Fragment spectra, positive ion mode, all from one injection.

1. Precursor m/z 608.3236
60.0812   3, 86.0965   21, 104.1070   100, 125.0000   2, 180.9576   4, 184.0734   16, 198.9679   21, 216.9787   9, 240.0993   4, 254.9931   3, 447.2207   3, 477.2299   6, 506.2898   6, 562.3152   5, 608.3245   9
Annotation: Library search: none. No confident formula. Small ions: 104.1070 C5H14NO+, 86.0965 C5H12N+. Commonly read as 104.1070 (choline), though other structures fit. RT 6.8 min.

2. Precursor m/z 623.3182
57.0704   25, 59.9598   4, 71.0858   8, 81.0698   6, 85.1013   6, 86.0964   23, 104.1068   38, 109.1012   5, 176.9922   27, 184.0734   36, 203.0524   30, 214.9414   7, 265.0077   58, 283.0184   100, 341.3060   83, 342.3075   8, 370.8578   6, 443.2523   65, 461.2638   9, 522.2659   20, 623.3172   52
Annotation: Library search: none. No confident formula. Small ions: 109.1012 C8H13+, 104.1068 C5H14NO+, 86.0964 C5H12N+, 85.1013 C6H13+, 81.0698 C6H9+, 71.0858 C5H11+, 57.0704 C4H9+. Commonly read as 104.1068 (choline), though other structures fit. RT 6.8 min.

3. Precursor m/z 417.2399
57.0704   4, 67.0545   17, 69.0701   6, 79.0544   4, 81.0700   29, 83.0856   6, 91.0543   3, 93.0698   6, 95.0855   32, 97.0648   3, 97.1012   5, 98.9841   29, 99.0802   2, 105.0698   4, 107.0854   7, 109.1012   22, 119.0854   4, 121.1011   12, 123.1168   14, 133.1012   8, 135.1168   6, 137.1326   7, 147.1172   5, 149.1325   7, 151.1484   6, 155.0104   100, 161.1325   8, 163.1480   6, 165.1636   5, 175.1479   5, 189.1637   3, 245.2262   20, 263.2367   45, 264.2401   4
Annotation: Tentative composition C21H38O6P+. RT 6.8 min.
Fragment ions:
m/z 57.0704 C4H9+
m/z 67.0545 C5H7+
m/z 69.0701 C5H9+
m/z 79.0544 C6H7+
m/z 81.0700 C6H9+
m/z 83.0856 C6H11+
m/z 93.0698 C7H9+
m/z 95.0855 C7H11+
m/z 97.1012 C7H13+
m/z 98.9841 H4O4P+
m/z 107.0854 C8H11+
m/z 109.1012 C8H13+
m/z 121.1011 C9H13+
m/z 123.1168 C9H15+
m/z 133.1012 C10H13+
m/z 135.1168 C10H15+
m/z 137.1326 C10H17+
m/z 147.1172 C11H15+
m/z 149.1325 C11H17+
m/z 151.1484 C11H19+
m/z 155.0104 C3H8O5P+
m/z 161.1325 C12H17+
m/z 163.1480 C12H19+
m/z 165.1636 C12H21+
m/z 175.1479 C13H19+
m/z 245.2262 C18H29+ (C3H9O6P lost)
m/z 263.2367 C18H31O+ (C3H7O5P lost)
Ranked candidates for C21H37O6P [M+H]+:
CPA(18:2(9Z,12Z)/0:0), CCCCCC=CCC=CCCCCCCCC(=O)OCC1COP(=O)(O)O1: 0.43
other: 0.57

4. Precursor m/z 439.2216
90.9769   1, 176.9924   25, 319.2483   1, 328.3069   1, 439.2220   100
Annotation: Tentative composition C21H37NaO6P+. A better scan would help confirm this. RT 6.8 min.
Fragment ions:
m/z 176.9924 C3H7NaO5P+
m/z 439.2220 C21H37NaO6P+ (precursor)
Ranked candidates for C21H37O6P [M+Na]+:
CPA(18:2(9Z,12Z)/0:0), CCCCCC=CCC=CCCCCCCCC(=O)OCC1COP(=O)(O)O1: 0.21
CC=CCC=CCC=CCCCCCCCCC1OCC(COP(=O)(O)O)O1: 0.04
other: 0.75

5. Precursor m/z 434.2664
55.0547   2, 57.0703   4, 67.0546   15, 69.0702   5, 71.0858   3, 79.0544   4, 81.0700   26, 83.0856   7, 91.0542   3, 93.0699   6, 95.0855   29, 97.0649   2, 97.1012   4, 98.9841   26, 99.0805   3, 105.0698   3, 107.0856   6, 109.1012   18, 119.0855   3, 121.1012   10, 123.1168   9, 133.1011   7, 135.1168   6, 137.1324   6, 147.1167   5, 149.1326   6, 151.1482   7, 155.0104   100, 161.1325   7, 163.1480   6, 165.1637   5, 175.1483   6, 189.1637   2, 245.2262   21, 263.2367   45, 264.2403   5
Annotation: Tentative composition C21H41NO6P+. RT 6.8 min.
Fragment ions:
m/z 67.0546 C5H7+
m/z 69.0702 C5H9+
m/z 81.0700 C6H9+
m/z 83.0856 C6H11+
m/z 93.0699 C7H9+
m/z 95.0855 C7H11+
m/z 98.9841 H4O4P+
m/z 107.0856 C8H11+
m/z 109.1012 C8H13+
m/z 121.1012 C9H13+
m/z 123.1168 C9H15+
m/z 133.1011 C10H13+
m/z 135.1168 C10H15+
m/z 137.1324 C10H17+
m/z 147.1167 C11H15+
m/z 149.1326 C11H17+
m/z 151.1482 C11H19+
m/z 155.0104 C3H8O5P+
m/z 161.1325 C12H17+
m/z 163.1480 C12H19+
m/z 165.1637 C12H21+
m/z 175.1483 C13H19+
m/z 245.2262 C18H29+ (C3H12NO6P lost)
m/z 263.2367 C18H31O+ (C3H10NO5P lost)
Ranked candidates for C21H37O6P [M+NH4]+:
CPA(18:2(9Z,12Z)/0:0), CCCCCC=CCC=CCCCCCCCC(=O)OCC1COP(=O)(O)O1: 0.44
other: 0.56

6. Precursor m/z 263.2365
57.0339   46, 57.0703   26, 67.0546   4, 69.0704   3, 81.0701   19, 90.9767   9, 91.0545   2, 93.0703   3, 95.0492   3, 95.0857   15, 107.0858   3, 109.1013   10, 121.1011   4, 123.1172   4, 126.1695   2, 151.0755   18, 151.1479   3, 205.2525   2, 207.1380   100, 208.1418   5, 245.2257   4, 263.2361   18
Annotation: Tentative composition C18H31O+. A better scan would help confirm this. RT 6.8 min.

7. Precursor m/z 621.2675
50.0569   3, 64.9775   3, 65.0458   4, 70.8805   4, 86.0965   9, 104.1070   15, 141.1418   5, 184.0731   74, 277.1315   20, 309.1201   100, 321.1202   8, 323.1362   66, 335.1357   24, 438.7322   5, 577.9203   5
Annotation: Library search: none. No confident formula. Small ions: 104.1070 C5H14NO+, 86.0965 C5H12N+. Commonly read as 104.1070 (choline), though other structures fit. RT 6.9 min.

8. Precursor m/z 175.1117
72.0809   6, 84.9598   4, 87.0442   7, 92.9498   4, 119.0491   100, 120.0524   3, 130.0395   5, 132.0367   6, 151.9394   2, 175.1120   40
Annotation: Tentative composition C12H15O+. RT 6.9 min.
Fragment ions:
m/z 119.0491 C8H7O+ (C4H8 lost)
m/z 175.1120 C12H15O+ (precursor)
